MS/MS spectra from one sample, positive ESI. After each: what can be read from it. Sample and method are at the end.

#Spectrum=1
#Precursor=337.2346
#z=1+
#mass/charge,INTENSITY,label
81.070,29,C6H9+
85.065,11,C5H9O+
93.070,14,C7H9+
95.085,27,C7H11+
105.070,27,C8H9+
107.085,14,C8H11+
109.101,25,C8H13+
119.085,11,C9H11+
121.101,12,C9H13+
123.116,10,C9H15+
131.085,12,C10H11+
133.102,23,C10H13+
135.117,13,C10H15+
145.101,13,C11H13+ loss of C7H21NaO4
159.117,28,C12H15+ loss of C6H19NaO4
161.133,11,C12H17+ loss of C6H17NaO4
171.117,10,C13H15+ loss of C5H19NaO4
185.132,9,C14H17+ loss of C4H17NaO4
197.133,12,
209.133,77,
211.148,13,
223.148,14,
227.144,58,
279.211,9,
301.215,12,
309.255,9,
319.242,100,
320.245,11,
Assignment: Tentative composition C18H34NaO4+. The call may need more than this one scan. Estimated probability 0.68. Observed at 263 s.

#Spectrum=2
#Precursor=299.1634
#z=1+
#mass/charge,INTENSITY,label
69.070,7,C5H9+
81.070,9,C6H9+
93.069,7,C7H9+
95.085,27,C7H11+
107.049,6,C7H7O+ loss of C12H16O2
107.086,10,C8H11+ loss of C11H12O3
109.101,48,C8H13+ loss of C11H10O3
121.101,10,C9H13+ loss of C10H10O3
131.085,96,C10H11+ loss of C9H12O3
133.101,9,C10H13+ loss of C9H10O3
143.085,22,C11H11+ loss of C8H12O3
145.101,28,C11H13+ loss of C8H10O3
147.117,20,C11H15+ loss of C8H8O3
155.086,100,C12H11+ loss of C7H12O3
157.101,21,C12H13+ loss of C7H10O3
159.117,11,C12H15+ loss of C7H8O3
171.117,90,C13H15+ loss of C6H8O3
174.136,13,
183.117,11,C14H15+ loss of C5H8O3
184.120,6,
197.132,26,C15H17+ loss of C4H6O3
209.132,42,C16H17+ loss of C3H6O3
210.136,65,
211.147,30,
252.182,54,
253.159,50,C18H21O+ loss of CH2O2
253.195,44,
299.163,82,C19H23O3+ (precursor)
Assignment: Composition C19H23O3+; not identified further. A better scan would help confirm this. Estimated probability 0.94. Observed at 266 s.

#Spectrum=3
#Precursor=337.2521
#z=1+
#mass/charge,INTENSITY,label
55.055,17,C4H7+
81.070,16,C6H9+
83.086,16,C6H11+
93.070,15,C7H9+
95.086,13,C7H11+
105.070,12,C8H9+
107.086,7,C8H11+
109.101,15,C8H13+
121.101,8,C9H13+
123.080,14,C8H11O+
126.091,16,
145.101,15,C11H13+ loss of C13H20O
157.101,8,C12H13+ loss of C12H20O
159.117,28,C12H15+ loss of C12H18O
165.091,17,
171.117,8,C13H15+ loss of C11H18O
173.132,8,C13H17+ loss of C11H16O
177.054,7,
185.133,14,C14H17+ loss of C10H16O
197.133,12,C15H17+ loss of C9H16O
199.149,13,C15H19+ loss of C9H14O
209.133,18,C16H17+ loss of C8H16O
211.148,15,C16H19+ loss of C8H14O
223.149,7,C17H19+ loss of C7H14O
225.164,8,C17H21+ loss of C7H12O
319.243,44,C24H31+ loss of H2O
326.157,8,
337.252,100,C24H33O+ (precursor)
Assignment: Tentative composition C24H33O+. Estimated probability 0.72. Observed at 272 s.

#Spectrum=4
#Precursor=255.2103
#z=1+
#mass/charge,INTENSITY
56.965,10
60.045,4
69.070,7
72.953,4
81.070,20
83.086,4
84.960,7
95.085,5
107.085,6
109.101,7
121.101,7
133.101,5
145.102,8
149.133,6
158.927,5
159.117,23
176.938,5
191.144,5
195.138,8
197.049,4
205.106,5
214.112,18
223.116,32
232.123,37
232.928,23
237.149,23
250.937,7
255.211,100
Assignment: Tentative composition C19H27+. Possibly formed in the source. Observed at 277 s.

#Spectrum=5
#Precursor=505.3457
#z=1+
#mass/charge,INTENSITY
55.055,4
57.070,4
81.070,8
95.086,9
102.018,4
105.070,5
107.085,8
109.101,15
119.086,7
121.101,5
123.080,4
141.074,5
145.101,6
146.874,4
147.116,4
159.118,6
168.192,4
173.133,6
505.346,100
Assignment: Candidate ion formulas, none certain: C29H49N2O3S+ (score 0.34, explains 80%). By mass alone: 173.133 C13H17+, 147.116 C11H15+, 145.101 C11H13+, 121.101 C9H13+, 119.086 C9H11+, 109.101 C8H13+, 107.085 C8H11+, 105.070 C8H9+, 102.018 C3H4NO3+, 95.086 C7H11+, 81.070 C6H9+, 57.070 C4H9+, 55.055 C4H7+. Observed at 280 s.

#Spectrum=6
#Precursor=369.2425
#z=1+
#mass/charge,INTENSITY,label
81.070,15,C6H9+
93.070,8,C7H9+
95.085,16,C7H11+
101.060,8,C5H9O2+
105.070,9,C8H9+
107.086,12,C8H11+
121.101,8,C9H13+
131.086,9,C10H11+
133.101,10,C10H13+
135.117,9,C10H15+
143.085,8,C11H11+
145.101,18,C11H13+
147.117,10,C11H15+
157.101,27,C12H13+
159.117,38,C12H15+
171.117,11,C13H15+ loss of C11H18O3
173.132,9,C13H17+ loss of C11H16O3
183.117,9,C14H15+ loss of C10H18O3
185.132,9,C14H17+ loss of C10H16O3
197.132,14,C15H17+ loss of C9H16O3
199.149,11,C15H19+ loss of C9H14O3
211.148,19,C16H19+ loss of C8H14O3
252.188,15,C19H24+•
253.195,8,C19H25+ loss of C5H8O3
311.200,16,C21H27O2+ loss of C3H6O
335.236,13,
353.248,100,
354.251,12,
Assignment: Tentative composition C24H33O3+. Possibly formed in the source. Estimated probability 0.85. Observed at 286 s.

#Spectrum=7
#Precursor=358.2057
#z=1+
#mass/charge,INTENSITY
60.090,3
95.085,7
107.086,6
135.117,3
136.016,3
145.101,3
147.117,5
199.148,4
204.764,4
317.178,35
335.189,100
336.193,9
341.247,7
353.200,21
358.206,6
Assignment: By mass alone: 107.086 C8H11+, 95.085 C7H11+. Observed at 290 s.

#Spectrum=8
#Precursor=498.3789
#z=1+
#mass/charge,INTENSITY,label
81.070,21,C6H9+
83.086,10,C6H11+
93.070,18,C7H9+
95.085,20,C7H11+
105.069,10,C8H9+
107.086,13,C8H11+
109.101,20,C8H13+
115.076,16,C6H11O2+
119.085,11,C9H11+
121.102,16,C9H13+
125.096,19,C8H13O+
135.080,13,C9H11O+
145.101,14,C11H13+
149.096,100,C10H13O+
150.100,12,
159.117,15,C12H15+
189.127,24,C13H17O+
197.131,11,
333.217,10,
335.153,14,
335.190,55,
353.198,11,
381.281,17,
408.294,11,
409.309,44,C28H41O2+ loss of H11NO4
427.325,14,
445.294,17,
453.258,20,
Assignment: Tentative composition C28H52NO6+. Estimated probability 0.55. Observed at 296 s.

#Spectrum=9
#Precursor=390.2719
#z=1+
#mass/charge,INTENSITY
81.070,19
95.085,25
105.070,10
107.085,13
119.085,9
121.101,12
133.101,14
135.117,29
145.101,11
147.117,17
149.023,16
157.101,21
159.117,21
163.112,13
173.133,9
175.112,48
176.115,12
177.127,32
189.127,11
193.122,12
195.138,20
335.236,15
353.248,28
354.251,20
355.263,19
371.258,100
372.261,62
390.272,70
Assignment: C24H37O4+; most likely C24H36O4 as [M+H]+. No structure assigned. Likely class: Steroids and steroid derivatives. What was isolated is the M+1 isotope of that ion. Estimated probability 0.76. Observed at 296 s.

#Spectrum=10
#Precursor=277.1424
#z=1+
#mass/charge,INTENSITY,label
56.965,21,
67.054,15,C5H7+
69.070,8,C5H9+
81.070,45,C6H9+ loss of C10H12O4
83.086,19,C6H11+ loss of C10H10O4
93.070,16,C7H9+ loss of C9H12O4
95.085,18,C7H11+ loss of C9H10O4
105.070,9,C8H9+ loss of C8H12O4
107.085,19,C8H11+ loss of C8H10O4
109.101,13,C8H13+ loss of C8H8O4
121.101,10,C9H13+ loss of C7H8O4
135.117,18,C10H15+ loss of C6H6O4
137.060,33,C8H9O2+ loss of C8H12O2
144.062,13,
147.117,8,C11H15+ loss of C5H6O4
149.132,16,C11H17+ loss of C5H4O4
161.133,19,C12H17+ loss of C4H4O4
164.078,9,
177.086,10,
184.093,13,
197.101,13,
207.121,14,
216.127,26,
225.132,100,
231.138,18,C15H19O2+ loss of CH2O2
259.132,14,C16H19O3+ loss of H2O
265.111,10,
271.121,12,
Assignment: Tentative composition C16H21O4+. A better scan would help confirm this. Estimated probability 0.86. Observed at 300 s.
Structure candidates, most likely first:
  CC1=C(C)C(=O)C(CCC2(C)CCC(=O)O2)=C(C)C1=O as [M+H]+: 0.09
  CC(=CCC1=C(C)C(=O)C(C)=C(C)C1=O)CCC(=O)O as [M+H]+: 0.05
  Tocopheronic acid, CC1=C(C)C(=O)C(CCC(C)(O)CCC(=O)O)=C(C)C1=O as [M+H-H2O]+: 0.05
  none of these: 0.81

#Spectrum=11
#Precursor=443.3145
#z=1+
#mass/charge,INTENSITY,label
81.070,34,C6H9+
93.070,23,C7H9+
95.085,47,C7H11+
107.085,27,C8H11+
109.065,8,C7H9O+
109.101,43,C8H13+
119.086,23,C9H11+
121.101,33,C9H13+
123.117,28,C9H15+
131.085,8,C10H11+
135.117,22,C10H15+
145.102,30,C11H13+
147.117,25,C11H15+
149.096,100,C10H13O+
157.101,12,C12H13+
159.117,20,C12H15+
161.132,35,C12H17+
171.117,11,C13H15+
175.149,17,
185.132,10,C14H17+
187.149,8,C14H19+
215.178,9,
253.194,11,C19H25+ loss of C9H18O4
267.208,9,
287.200,9,C19H27O2+ loss of C9H16O2
397.270,9,
407.294,20,C28H39O2+ loss of 2 H2O
425.307,70,
Assignment: Tentative composition C28H43O4+. Estimated probability 0.50. Observed at 314 s.

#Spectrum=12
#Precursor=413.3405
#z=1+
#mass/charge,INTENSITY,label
81.070,30,C6H9+
83.085,10,C6H11+
93.070,11,C7H9+
95.085,37,C7H11+
105.070,10,C8H9+
107.085,29,C8H11+
109.101,51,C8H13+
119.085,20,C9H11+
121.101,28,C9H13+
133.101,22,C10H13+
135.080,12,C9H11O+
135.117,26,C10H15+
145.101,10,C11H13+
147.117,23,C11H15+
149.132,11,C11H17+
159.117,9,C12H15+
161.132,22,C12H17+
173.132,11,C13H17+
175.148,10,C13H19+
215.179,12,C16H23+ loss of C12H22O2
247.168,18,C16H23O2+ loss of C12H22
315.232,10,C21H31O2+ loss of C7H14
357.279,100,C24H37O2+ loss of C4H8
358.282,55,
359.284,32,
395.293,27,
395.337,8,
413.341,21,C28H45O2+ (precursor)
Assignment: C28H45O2+; most likely C28H44O2 as [M+H]+. No structure assigned. Estimated probability 0.74. Observed at 340 s.
Structure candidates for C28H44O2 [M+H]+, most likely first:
  1alpha-hydroxyvitamin D2, C=C1C(=CC=C2CCCC3(C)C2CCC3C(C)C=CC(C)C(C)C)CC(O)CC1O: 0.46
  25-hydroxyvitamin D2, C=C1CCC(O)CC1=CC=C1CCCC2(C)C1CCC2C(C)C=CC(C)C(C)(C)O: 0.15
  none of these: 0.39

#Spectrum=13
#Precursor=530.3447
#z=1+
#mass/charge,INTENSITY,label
52.911,5,
101.995,6,C4HNNaO+
139.100,7,
140.068,100,C5H11NNaO2+
144.102,9,C7H14NO2+
239.019,35,
411.197,14,
412.201,28,
429.204,12,
430.208,9,
511.335,8,
530.345,39,C29H49NNaO6+ (precursor)
Assignment: [M+Na]+ of C29H49NO6; a weak lead is Val-CA, CC(C)C(NC(=O)CCC(C)C1CCC2C3C(O)CC4CC(O)CCC4(C)C3CC(O)C12C)C(=O)O or something close to it. Estimated probability 0.62. Observed at 346 s.

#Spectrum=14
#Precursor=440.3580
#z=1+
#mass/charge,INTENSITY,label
57.070,18,C4H9+
71.086,25,C5H11+
73.065,5,C4H9O+
83.086,3,
85.101,27,C6H13+
87.044,5,C4H7O2+
89.060,100,C4H9O2+
99.117,3,
109.101,2,
117.090,2,
133.086,48,C6H13O3+
141.163,3,
149.096,5,C10H13O+
177.112,13,C8H17O4+
229.217,8,C14H29O2+
283.175,7,C12H27O7+ loss of C10H23N
423.330,21,C22H47O7+ loss of NH3
424.335,2,
Assignment: [M+NH4]+ of C22H46O7; a weak lead is CCCCCCCCCCOCCOCCOCCOCCOCCOCCO or something close to it. Likely class: Organooxygen compounds. Estimated probability 0.64. Observed at 372 s.
Structure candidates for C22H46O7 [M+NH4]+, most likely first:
  CCCCCCCCCCOCCOCCOCCOCCOCCOCCO: 0.64
  CC(C)CCCCCCCOCCOCCOCCOCCOCCOCCO: 0.06
  none of these: 0.30

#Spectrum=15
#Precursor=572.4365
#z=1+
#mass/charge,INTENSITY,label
57.070,19,C4H9+
71.086,22,C5H11+
73.065,4,C4H9O+
83.086,5,C6H11+
85.101,27,C6H13+
87.044,4,
89.060,100,C4H9O2+
117.090,4,C6H13O2+
133.086,57,C6H13O3+
148.954,2,
177.112,16,C8H17O4+
229.217,5,C14H29O2+
273.242,9,C16H33O3+
364.851,2,
555.408,5,C28H59O10+ loss of NH3
Assignment: [M+NH4]+ of C28H58O10; a weak lead is CCCCCCCCCCOCCOCCOCCOCCOCCOCCOCCOCCOCCO or something close to it. Likely class: Organooxygen compounds. Estimated probability 0.54. Observed at 372 s.
Structure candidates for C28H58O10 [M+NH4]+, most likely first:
  CCCCCCCCCCOCCOCCOCCOCCOCCOCCOCCOCCOCCO: 0.54
  CC(C)CCCCCCCOCCOCCOCCOCCOCCOCCOCCOCCOCCO: 0.04
  none of these: 0.42

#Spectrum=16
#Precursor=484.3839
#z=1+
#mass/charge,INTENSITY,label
57.070,23,C4H9+
71.086,26,C5H11+
73.065,4,
83.086,3,
85.101,30,C6H13+
89.060,100,C4H9O2+
100.045,2,
117.091,5,C6H13O2+
133.086,68,C6H13O3+
160.927,3,
177.112,16,C8H17O4+
185.191,4,C12H25O+
229.216,12,C14H29O2+
327.201,6,C14H31O8+ loss of C10H23N
467.359,11,C24H51O8+ loss of NH3
Assignment: [M+NH4]+ of C24H50O8; a weak lead is CCCCCCCCCCOCCOCCOCCOCCOCCOCCOCCO or something close to it. Likely class: Organooxygen compounds. Estimated probability 0.67. Observed at 374 s.
Structure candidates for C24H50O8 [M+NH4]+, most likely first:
  CCCCCCCCCCOCCOCCOCCOCCOCCOCCOCCO: 0.67
  none of these: 0.33

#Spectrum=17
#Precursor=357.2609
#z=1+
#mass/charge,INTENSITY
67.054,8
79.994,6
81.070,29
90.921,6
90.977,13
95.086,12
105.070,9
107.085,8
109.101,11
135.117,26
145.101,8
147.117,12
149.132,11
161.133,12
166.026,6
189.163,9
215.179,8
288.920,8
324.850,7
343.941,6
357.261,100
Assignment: By mass alone: 161.133 C12H17+, 149.132 C11H17+, 147.117 C11H15+, 145.101 C11H13+, 135.117 C10H15+, 109.101 C8H13+, 107.085 C8H11+, 105.070 C8H9+, 95.086 C7H11+, 81.070 C6H9+, 67.054 C5H7+. Observed at 374 s.

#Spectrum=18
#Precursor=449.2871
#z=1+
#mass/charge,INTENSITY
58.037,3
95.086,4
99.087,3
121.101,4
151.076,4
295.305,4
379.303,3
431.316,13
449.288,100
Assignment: Composition C24H42NaO6+; not identified further. This ion alone may not settle the call. Observed at 382 s.

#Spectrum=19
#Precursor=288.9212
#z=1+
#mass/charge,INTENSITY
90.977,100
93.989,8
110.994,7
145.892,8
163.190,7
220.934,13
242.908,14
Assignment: Reads as inorganic or metal-containing ion. A better scan would help confirm this. Estimated probability 0.78. Observed at 422 s.

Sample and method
Species: Rattus norvegicus
Mass spectrometer: maXis
Preparation in this study: Fecal pellets (50 mg) extracted in 50% MeOH with bead homogenization, lyophilized and resuspended. Kinetex C18 UHPLC with a water/acetonitrile formic acid gradient, positive ESI, data-dependent MS/MS.
Material: feces
Method: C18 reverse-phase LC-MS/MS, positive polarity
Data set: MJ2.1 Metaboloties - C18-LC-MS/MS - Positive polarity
Keywords: MJ2.1 metabolites
